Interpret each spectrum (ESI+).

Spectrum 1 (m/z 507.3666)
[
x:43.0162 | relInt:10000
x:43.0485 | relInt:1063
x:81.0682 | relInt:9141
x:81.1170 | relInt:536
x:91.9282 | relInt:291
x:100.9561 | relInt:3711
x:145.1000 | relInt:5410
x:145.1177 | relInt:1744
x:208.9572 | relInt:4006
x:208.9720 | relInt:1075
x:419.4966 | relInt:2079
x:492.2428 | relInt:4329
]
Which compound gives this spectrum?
Composition C28H52NaO6+; not identified further. This scan alone may not settle the call. Retention time: 6.0 min.

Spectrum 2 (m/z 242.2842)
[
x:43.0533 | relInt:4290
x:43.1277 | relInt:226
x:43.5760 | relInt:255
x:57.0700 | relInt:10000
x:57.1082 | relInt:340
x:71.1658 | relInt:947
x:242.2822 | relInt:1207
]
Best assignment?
Composition C16H36N+; not identified further. Class: Organonitrogen compounds. Retention time: 5.8 min.
Fragment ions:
- 43.0533 = C3H7+ (loss of C13H29N)
- 57.0700 = C4H9+ (loss of C12H27N)
- 242.2822 = C16H36N+ (precursor)

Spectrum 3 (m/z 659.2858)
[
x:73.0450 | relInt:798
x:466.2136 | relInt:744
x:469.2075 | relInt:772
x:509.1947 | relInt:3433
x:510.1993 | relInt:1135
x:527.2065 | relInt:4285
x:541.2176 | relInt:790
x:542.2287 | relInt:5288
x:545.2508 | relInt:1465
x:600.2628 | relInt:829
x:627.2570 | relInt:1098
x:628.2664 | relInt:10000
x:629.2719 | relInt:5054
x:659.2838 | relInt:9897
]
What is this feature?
Best ion formula, uncertain: C37H40N4NaO6+. Class: Tetrapyrroles and derivatives. Retention time: 5.9 min.
Ranked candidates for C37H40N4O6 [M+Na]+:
- C=CC1=C(C)C2=CC3=NC(=C(CC(=O)OC)C4=NC(=CC5=NC(=CC1=N2)C(C)=C5CC)C(C)=C4C(=O)OC)C(CCC(=O)OC)C3C (0.19)
- C=Cc1c2[nH]c(c1C)C=C1NC(=C3c4[nH]c(c(C)c4C(=O)C3C(=O)OC)C=c3[nH]c(c(C=O)c3CC)=C2)C(CCC(=O)OCC)C1C (0.19)
- other (0.62)
Fragment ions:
- 541.2176 = C32H30N4NaO3+ (loss of C5H10O3)
- 627.2570 = C36H36N4NaO5+ (loss of CH4O)
- 628.2664 = C36H37N4NaO5+•
- 629.2719 = C36H38N4NaO5+ (loss of CH2O)
- 659.2838 = C37H40N4NaO6+ (precursor)

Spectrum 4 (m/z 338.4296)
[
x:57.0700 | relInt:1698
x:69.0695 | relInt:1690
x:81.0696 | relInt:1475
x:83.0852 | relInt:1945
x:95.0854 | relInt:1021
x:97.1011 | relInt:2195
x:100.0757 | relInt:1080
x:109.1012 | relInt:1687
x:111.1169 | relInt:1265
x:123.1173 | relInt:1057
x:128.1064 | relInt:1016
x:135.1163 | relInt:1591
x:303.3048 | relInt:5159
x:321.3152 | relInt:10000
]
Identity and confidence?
By mass alone: 135.1163 C10H15+, 123.1173 C9H15+, 111.1169 C8H15+, 109.1012 C8H13+, 97.1011 C7H13+, 95.0854 C7H11+, 83.0852 C6H11+, 81.0696 C6H9+, 69.0695 C5H9+, 57.0700 C4H9+. No confident formula. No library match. Retention time: 6.0 min.

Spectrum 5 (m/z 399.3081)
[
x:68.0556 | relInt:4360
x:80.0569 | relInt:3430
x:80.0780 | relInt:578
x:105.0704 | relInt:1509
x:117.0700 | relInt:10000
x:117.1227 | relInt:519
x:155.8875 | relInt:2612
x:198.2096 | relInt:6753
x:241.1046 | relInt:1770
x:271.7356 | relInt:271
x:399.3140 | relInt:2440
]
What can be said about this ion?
Best ion formula, uncertain: C21H44NaO5+. This scan alone may not settle the call. Much of the strong signal is not assigned to this ion. Retention time: 5.8 min.

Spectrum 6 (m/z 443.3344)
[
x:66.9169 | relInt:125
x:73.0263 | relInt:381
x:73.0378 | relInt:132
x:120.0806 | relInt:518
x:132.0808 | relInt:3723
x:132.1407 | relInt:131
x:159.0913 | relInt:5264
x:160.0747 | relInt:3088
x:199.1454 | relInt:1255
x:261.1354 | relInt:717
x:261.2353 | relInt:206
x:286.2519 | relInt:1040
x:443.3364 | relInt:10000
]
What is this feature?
Best ion formula, uncertain: C23H48NaO6+. This scan alone may not settle the call. Retention time: 5.8 min.

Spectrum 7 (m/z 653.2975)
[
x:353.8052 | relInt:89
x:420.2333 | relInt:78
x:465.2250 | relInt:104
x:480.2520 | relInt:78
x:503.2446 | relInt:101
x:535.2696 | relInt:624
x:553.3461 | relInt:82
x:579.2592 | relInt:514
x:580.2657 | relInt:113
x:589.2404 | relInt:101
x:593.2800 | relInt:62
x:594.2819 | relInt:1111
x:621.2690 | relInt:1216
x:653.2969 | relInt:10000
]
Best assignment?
C37H41N4O7+; most likely C37H40N4O7 as [M+H]+. No structure assigned. Class: Tetrapyrroles and derivatives. Retention time: 6.0 min.
Ranked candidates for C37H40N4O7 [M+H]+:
- C=Cc1c(C)c2cc3nc(c4c5nc(cc6[nH]c(cc1[nH]2)c(C)c6CC)C(C)=C5C(=O)OC4(OC)C(=O)OC)C(CCC(=O)OC)C3C (0.16)
- C=Cc1c2[nH]c(c1C)C=C1N=C(C(=C(O)C(=O)OC)C3=NC(=CC4=NC(=C2)C(C)=C4CC)C(C)=C3C(=O)OC)C(CCC(=O)OC)C1C (0.07)
- C=CC1=C(C)C2=NC1=CC1=NC(=C(CC)C1=CO)C=C1N=C(C(CC(=O)OC)=C3NC(=C2)C(C)C3CCC(=O)OC)C(C(=O)OC)=C1C (0.04)
- other (0.73)
Fragment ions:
- 420.2333 = C30H30NO+
- 480.2520 = C32H34NO3+ (loss of C5H7N3O4)
- 579.2592 = C34H35N4O5+ (loss of C3H6O2)
- 580.2657 = C36H38NO6+ (loss of CH3N3O)
- 589.2404 = C35H33N4O5+ (loss of C2H8O2)
- 621.2690 = C36H37N4O6+ (loss of CH4O)
- 653.2969 = C37H41N4O7+ (precursor)

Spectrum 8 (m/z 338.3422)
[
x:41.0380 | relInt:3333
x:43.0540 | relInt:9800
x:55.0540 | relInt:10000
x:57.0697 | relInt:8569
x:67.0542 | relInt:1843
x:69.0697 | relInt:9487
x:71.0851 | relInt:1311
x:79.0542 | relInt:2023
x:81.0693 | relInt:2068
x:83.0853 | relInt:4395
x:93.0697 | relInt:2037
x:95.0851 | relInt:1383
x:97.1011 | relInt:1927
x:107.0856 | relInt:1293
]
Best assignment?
A weak lead: FA 22:1 amide, C22H43NO, [M+H]+. Retention time: 6.0 min.
Fragment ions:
- 41.0380 = C3H5+
- 43.0540 = C3H7+
- 55.0540 = C4H7+
- 57.0697 = C4H9+
- 67.0542 = C5H7+
- 69.0697 = C5H9+
- 71.0851 = C5H11+
- 79.0542 = C6H7+
- 81.0693 = C6H9+
- 83.0853 = C6H11+
- 93.0697 = C7H9+
- 95.0851 = C7H11+
- 97.1011 = C7H13+
- 107.0856 = C8H11+

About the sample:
Source: Thapsia garganica
Preparation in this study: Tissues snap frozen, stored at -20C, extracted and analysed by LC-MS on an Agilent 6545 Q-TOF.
Dataset: Thapsia Chemical Defense
